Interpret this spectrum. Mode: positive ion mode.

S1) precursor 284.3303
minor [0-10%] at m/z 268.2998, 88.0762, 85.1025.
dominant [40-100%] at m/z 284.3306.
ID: Tentative composition C19H42N+. This scan alone may not settle the call. Observed at 5.8 min.

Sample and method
Source given for the study: environmental samples
Acquired on: Q Exactive
This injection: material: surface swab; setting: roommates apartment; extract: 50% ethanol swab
Title: MS Human Habitat Group 4
